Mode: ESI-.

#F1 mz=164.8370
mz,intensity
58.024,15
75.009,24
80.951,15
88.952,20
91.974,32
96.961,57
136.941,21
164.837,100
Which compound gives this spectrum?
Likely inorganic or metal-containing ion. Eluted at 15.8 min. CE 53.

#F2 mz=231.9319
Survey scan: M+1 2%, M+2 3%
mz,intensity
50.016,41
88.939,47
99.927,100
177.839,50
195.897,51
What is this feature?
Likely inorganic or metal-containing ion. Eluted at 15.8 min. CE 53.

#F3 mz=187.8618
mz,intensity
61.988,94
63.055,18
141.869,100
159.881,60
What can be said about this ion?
Likely inorganic or metal-containing ion. A better scan would help confirm this. Eluted at 15.8 min. CE 53.

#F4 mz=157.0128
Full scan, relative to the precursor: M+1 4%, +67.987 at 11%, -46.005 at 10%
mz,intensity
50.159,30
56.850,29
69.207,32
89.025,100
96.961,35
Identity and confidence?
Best ion formula, uncertain: C5H2N4NaO-. This ion alone may not settle the call. Some main peaks are unassigned, so the spectrum may be mixed. Eluted at 15.8 min. CE 53.

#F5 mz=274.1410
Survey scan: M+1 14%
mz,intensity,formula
74.978,22,
114.865,23,
128.037,66,C5H6NO3-
145.100,100,C6H13N2O2-
148.112,20,
196.831,25,
274.143,32,C11H20N3O5- precursor
Annotation?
Best ion formula, uncertain: C11H20N3O5-. A better scan would help confirm this. Eluted at 15.9 min. CE 53.

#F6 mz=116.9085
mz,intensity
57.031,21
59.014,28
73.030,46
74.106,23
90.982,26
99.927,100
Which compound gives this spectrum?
No formula scored well. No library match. The spectrum may be mixed. Eluted at 15.9 min. CE 53.

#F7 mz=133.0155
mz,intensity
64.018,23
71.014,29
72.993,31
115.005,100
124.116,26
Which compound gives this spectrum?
Precursor loses H2O to 115.005. No formula scored well. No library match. The spectrum may be mixed. Eluted at 15.9 min. CE 53.

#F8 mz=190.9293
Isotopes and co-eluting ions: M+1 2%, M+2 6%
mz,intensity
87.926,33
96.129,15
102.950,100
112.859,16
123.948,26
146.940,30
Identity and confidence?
Likely inorganic or metal-containing ion. Eluted at 15.9 min. CE 53.

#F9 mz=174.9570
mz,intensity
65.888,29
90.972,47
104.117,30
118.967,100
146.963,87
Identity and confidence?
Likely inorganic or metal-containing ion. Eluted at 15.9 min. CE 53.

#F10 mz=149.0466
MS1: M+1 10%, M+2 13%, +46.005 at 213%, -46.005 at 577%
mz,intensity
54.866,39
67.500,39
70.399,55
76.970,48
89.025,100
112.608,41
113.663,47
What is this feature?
Best ion formula, uncertain: C6H5N4O-. This ion alone may not settle the call. Some main peaks are unassigned, so the spectrum may be mixed. Eluted at 15.9 min. CE 53.

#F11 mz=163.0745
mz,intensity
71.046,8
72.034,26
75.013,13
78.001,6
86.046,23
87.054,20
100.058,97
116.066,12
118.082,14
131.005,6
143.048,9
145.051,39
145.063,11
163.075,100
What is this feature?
No formula scored well. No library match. Eluted at 16.0 min. CE 53.

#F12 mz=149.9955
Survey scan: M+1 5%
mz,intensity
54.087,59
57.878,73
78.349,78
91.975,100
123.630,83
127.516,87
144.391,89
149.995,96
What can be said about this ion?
Likely inorganic or metal-containing ion. A better scan would help confirm this. Eluted at 16.0 min. CE 53.

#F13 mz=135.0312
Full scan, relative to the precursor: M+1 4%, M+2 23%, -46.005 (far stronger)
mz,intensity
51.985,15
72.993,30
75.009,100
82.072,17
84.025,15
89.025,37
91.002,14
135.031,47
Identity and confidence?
Best ion formula, uncertain: C5H3N4O-. This ion alone may not settle the call. Some main peaks are unassigned, so the spectrum may be mixed. Eluted at 16.0 min. CE 53.

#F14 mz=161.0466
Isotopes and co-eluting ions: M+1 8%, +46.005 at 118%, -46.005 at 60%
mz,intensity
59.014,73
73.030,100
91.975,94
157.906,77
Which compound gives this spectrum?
Best ion formula, uncertain: C7H5N4O-. This ion alone may not settle the call. Eluted at 16.0 min. CE 53.

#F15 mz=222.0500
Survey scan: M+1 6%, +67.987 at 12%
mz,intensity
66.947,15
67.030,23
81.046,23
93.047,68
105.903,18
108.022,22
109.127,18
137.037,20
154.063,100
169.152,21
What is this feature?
No formula scored well. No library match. Eluted at 16.0 min. CE 53.

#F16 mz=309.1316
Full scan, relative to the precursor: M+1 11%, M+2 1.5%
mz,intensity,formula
51.980,7,
56.013,6,
67.030,14,C3H3N2-
72.009,8,C2H2NO2-
80.038,11,C4H4N2-•
81.046,14,C4H5N2-
93.047,45,C5H5N2-
109.042,6,
110.074,9,
137.037,15,C6H5N2O2-
154.063,100,C6H8N3O2-
What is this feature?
Best ion formula, uncertain: C12H17N6O4-. Eluted at 16.1 min. CE 53.

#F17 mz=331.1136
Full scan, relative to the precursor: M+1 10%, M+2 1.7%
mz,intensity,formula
66.035,12,C4H4N-
67.030,13,C3H3N2-
72.009,9,C2H2NO2-
80.038,15,C4H4N2-•
81.046,16,C4H5N2-
93.047,79,C5H5N2-
110.074,10,
120.846,5,
136.053,4,C6H6N3O-
137.037,16,C6H5N2O2-
154.063,100,
200.814,4,
276.275,4,
331.114,39,C12H16N6NaO4- precursor
What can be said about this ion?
Best ion formula, uncertain: C12H16N6NaO4-. This ion alone may not settle the call. Eluted at 16.1 min. CE 53.

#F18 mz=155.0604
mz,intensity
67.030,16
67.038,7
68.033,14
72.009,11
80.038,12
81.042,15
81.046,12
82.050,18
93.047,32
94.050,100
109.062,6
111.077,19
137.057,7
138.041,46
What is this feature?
No formula scored well. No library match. The spectrum may be mixed. Eluted at 16.1 min. CE 53.

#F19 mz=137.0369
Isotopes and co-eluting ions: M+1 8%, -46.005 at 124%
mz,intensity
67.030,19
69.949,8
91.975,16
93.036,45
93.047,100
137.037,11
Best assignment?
Precursor loses CO2 to 93.047. No formula scored well. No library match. Eluted at 16.1 min. CE 53.

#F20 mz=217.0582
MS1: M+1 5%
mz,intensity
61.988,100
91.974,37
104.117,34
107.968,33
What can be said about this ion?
Best ion formula, uncertain: C7H13N4S2-. A better scan would help confirm this. Some main peaks are unassigned, so the spectrum may be mixed. Eluted at 16.1 min. CE 53.

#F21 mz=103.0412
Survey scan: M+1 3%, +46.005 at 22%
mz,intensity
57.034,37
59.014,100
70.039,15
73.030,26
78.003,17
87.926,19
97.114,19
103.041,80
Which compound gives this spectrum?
No formula scored well. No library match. Eluted at 16.1 min. CE 53.

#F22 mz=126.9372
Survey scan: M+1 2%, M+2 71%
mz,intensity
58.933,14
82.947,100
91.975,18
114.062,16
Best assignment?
Likely inorganic or metal-containing ion. Eluted at 16.1 min. CE 53.

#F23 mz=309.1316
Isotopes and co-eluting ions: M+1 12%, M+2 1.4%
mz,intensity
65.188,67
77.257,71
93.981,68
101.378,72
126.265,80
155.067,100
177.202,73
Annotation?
Best ion formula, uncertain: C12H17N6O4-. A better scan would help confirm this. Some main peaks are unassigned, so the spectrum may be mixed. Eluted at 16.1 min. CE 53.

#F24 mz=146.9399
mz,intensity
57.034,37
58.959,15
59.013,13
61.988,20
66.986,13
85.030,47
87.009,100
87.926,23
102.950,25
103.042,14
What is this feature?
Likely inorganic or metal-containing ion. A better scan would help confirm this. The spectrum may be mixed. Eluted at 16.2 min. CE 53.

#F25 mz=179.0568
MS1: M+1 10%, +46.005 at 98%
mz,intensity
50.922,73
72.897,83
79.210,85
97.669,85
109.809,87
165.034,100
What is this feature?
Best ion formula, uncertain: C7H7N4O2-. A better scan would help confirm this. Some main peaks are unassigned, so the spectrum may be mixed. Eluted at 16.2 min. CE 53.

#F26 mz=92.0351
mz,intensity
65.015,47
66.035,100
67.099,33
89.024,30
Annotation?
Best ion formula, uncertain: C2H6NO3-. Some main peaks are unassigned, so the spectrum may be mixed. Eluted at 16.2 min. CE 53.

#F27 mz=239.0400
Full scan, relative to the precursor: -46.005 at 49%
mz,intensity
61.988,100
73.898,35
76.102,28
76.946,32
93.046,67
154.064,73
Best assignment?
Best ion formula, uncertain: C7H12N4NaS2-. This ion alone may not settle the call. Some main peaks are unassigned, so the spectrum may be mixed. Eluted at 16.3 min. CE 53.

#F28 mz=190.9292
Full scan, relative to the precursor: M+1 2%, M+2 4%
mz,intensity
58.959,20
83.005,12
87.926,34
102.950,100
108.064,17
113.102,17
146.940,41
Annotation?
Likely inorganic or metal-containing ion. Eluted at 16.3 min. CE 53.

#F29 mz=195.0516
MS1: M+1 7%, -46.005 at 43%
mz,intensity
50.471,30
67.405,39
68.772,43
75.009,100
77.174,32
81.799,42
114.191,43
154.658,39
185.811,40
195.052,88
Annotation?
Best ion formula, uncertain: C7H7N4O3-. A better scan would help confirm this. Some main peaks are unassigned, so the spectrum may be mixed. Eluted at 16.3 min. CE 53.

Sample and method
Source: Rattus norvegicus
Instrument: Thermo Q Exactive Orbitrap
Sample metadata: time: 3 weeks treatment; health: control (group housed); treatment: fluoxetine; dose: 15 mg/kg/day; material: serum; group: Control
Study: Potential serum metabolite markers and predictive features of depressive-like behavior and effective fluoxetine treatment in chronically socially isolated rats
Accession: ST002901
